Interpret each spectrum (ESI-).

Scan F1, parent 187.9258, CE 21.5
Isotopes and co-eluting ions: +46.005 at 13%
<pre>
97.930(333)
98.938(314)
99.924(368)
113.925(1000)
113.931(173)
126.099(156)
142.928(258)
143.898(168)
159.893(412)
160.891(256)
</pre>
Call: Likely inorganic or metal-containing ion. RT 7.0 min.

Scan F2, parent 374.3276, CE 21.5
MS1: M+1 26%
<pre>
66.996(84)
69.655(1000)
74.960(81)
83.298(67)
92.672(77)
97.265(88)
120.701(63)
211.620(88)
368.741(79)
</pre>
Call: Best ion formula, uncertain: C21H44NO4-. A better scan would help confirm this. Much of the strong signal is not assigned to this ion. RT 2.3 min.

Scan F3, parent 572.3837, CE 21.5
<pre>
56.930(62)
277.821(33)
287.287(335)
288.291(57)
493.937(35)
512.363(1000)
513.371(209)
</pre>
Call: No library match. Formula: undetermined. Neutral losses: C2H4O2 to 512.363. RT 2.9 min.

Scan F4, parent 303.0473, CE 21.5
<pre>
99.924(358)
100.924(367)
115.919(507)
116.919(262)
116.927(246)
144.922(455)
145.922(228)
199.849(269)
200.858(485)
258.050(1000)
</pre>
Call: Likely inorganic or metal-containing ion. RT 1.4 min.

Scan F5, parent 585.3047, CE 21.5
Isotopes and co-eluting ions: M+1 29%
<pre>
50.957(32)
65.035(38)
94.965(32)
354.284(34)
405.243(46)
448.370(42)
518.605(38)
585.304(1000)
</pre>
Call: Ion formula C26H50O12P-; adduct and structure open. A better scan would help confirm this. RT 2.4 min.

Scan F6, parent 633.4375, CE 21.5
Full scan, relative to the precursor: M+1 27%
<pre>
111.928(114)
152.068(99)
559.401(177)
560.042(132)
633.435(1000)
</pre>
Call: Best ion formula, uncertain: C37H61O8-. A better scan would help confirm this. RT 8.8 min.

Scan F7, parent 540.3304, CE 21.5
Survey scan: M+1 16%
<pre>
62.723(43)
64.195(45)
70.506(216)
70.510(86)
74.824(45)
255.233(208) [C16H31O2-]
320.446(45)
480.309(1000) [C23H47NO7P- loss of C2H4O2]
</pre>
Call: Likely the lipid LPC 16:0 (C24H50NO7P, [M+HCOO]-). RT 2.9 min.

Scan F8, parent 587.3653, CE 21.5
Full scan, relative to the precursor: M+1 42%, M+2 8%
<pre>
293.179(1000) [C14H29O4S-]
</pre>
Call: Best ion formula, uncertain: C28H59O8S2-. Another ion of the same compound would help confirm this. RT 1.6 min.

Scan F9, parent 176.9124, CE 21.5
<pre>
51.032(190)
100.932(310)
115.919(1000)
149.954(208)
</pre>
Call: Likely inorganic or metal-containing ion. RT 7.5 min.

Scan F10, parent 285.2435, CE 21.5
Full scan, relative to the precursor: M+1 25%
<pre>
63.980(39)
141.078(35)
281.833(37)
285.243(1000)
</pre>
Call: Best ion formula, uncertain: C17H33O3-. A better scan would help confirm this. RT 4.5 min.

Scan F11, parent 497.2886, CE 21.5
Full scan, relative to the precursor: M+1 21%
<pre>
66.908(52)
269.249(219) [C17H33O2-]
291.021(53)
451.272(60)
497.288(1000) [C23H46O9P- precursor]
</pre>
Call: Best ion formula, uncertain: C23H46O9P-. Class: Glycerophospholipids. RT 2.9 min.

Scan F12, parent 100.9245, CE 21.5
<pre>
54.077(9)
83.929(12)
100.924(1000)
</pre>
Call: Likely inorganic or metal-containing ion. A better scan would help confirm this. The spectrum may be mixed. RT 2.6 min.

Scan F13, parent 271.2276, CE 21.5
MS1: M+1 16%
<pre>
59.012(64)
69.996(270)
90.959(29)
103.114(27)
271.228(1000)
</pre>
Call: Ion formula C16H31O3-; adduct and structure open. A better scan would help confirm this. RT 3.4 min.

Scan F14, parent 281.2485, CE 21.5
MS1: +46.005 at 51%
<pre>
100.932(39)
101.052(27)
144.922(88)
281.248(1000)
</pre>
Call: Best ion formula, uncertain: C18H33O2-. RT 6.4 min.

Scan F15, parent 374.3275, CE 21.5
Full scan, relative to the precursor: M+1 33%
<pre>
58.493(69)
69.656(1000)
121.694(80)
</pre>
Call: Best ion formula, uncertain: C21H44NO4-. A better scan would help confirm this. Much of the strong signal is not assigned to this ion. RT 2.1 min.

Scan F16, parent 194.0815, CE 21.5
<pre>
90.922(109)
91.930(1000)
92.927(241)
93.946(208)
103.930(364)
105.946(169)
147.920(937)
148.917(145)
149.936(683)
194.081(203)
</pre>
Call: Likely inorganic or metal-containing ion. The spectrum may be mixed. RT 8.8 min.

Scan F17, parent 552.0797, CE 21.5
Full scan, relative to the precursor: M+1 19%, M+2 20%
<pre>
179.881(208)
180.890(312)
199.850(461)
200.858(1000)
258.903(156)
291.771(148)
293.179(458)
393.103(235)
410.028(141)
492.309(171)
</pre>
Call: Likely inorganic or metal-containing ion. RT 2.0 min.

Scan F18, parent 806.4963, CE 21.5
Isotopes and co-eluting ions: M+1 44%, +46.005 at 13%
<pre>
74.108(38)
92.937(31)
277.217(1000) [C18H29O2-]
379.318(33)
546.286(45)
806.496(693) [C44H73NO10P- precursor]
</pre>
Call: Likely the lipid PS 38:6 (C44H74NO10P, [M-H]-). A better scan would help confirm this. RT 9.7 min.

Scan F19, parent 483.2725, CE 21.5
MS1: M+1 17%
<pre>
71.983(29)
152.994(80)
155.984(39)
202.143(32)
222.995(29)
255.233(373) [C16H31O2-]
354.165(32)
483.272(1000) [C22H44O9P- precursor]
</pre>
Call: Likely the lipid LPG 16:0 (C22H45O9P, [M-H]-). RT 2.0 min.

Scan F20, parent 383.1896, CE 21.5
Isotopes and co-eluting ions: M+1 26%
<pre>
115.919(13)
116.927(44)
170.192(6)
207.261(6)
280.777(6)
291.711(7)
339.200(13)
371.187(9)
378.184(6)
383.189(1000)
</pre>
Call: Probably not a sample metabolite as such: iron adduct ion, FeC16H38NO3Cl-. RT 8.3 min.

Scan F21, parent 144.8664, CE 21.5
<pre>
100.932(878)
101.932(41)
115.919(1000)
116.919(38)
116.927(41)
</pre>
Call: Likely inorganic or metal-containing ion. The spectrum may be mixed. RT 4.5 min.

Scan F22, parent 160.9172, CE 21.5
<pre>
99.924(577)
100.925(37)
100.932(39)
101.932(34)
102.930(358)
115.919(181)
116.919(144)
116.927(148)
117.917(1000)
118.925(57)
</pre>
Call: Likely inorganic or metal-containing ion. The spectrum may be mixed. RT 11.3 min.

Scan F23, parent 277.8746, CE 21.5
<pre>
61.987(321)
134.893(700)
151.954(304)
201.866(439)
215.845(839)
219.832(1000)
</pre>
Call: Likely inorganic or metal-containing ion. RT 2.0 min.

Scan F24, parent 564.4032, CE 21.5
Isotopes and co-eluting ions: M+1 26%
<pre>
62.713(59)
79.602(33)
97.262(34)
97.268(105)
196.038(49) [C5H11NO5P-]
219.381(44)
219.401(75)
245.466(31)
367.358(604) [C24H47O2-]
564.404(1000) [C29H59NO7P- precursor]
</pre>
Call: Likely the lipid LPE 24:0 (C29H60NO7P, [M-H]-). RT 10.5 min.

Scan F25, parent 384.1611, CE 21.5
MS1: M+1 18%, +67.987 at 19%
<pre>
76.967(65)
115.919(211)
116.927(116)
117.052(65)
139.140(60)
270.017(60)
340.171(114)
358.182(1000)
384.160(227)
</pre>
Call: Probably not a sample metabolite as such: iron adduct ion, FeC18H32O5-. RT 5.9 min.

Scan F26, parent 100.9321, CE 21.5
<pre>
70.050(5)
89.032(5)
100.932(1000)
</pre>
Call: Likely inorganic or metal-containing ion. A better scan would help confirm this. RT 8.3 min.

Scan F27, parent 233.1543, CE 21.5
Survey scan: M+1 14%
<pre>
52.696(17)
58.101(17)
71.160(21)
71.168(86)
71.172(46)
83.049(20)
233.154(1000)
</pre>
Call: Best ion formula, uncertain: C15H21O2-. Possibly formed in the source. RT 6.6 min.

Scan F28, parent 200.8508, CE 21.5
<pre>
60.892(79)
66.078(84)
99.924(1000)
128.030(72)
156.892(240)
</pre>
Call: Likely inorganic or metal-containing ion. The spectrum may be mixed. RT 1.4 min.

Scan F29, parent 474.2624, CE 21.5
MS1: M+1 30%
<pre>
196.037(38)
277.217(1000) [C18H29O2-]
474.262(366) [C23H41NO7P- precursor]
</pre>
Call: Likely the lipid LPE 18:3 (C23H42NO7P, [M-H]-). RT 1.7 min.

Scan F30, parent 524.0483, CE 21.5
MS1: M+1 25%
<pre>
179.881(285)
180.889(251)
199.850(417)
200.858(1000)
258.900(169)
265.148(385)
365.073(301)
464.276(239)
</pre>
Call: Likely inorganic or metal-containing ion. RT 1.4 min.

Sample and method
Species: Solanum lycopersicum
Instrument: Thermo Q Exactive Plus Orbitrap
Method: C30 reversed phase, negative mode
Strain: Moneymaker
Extract: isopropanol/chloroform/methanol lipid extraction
Material: roots
Treatment: control (no waterlogging)
Sample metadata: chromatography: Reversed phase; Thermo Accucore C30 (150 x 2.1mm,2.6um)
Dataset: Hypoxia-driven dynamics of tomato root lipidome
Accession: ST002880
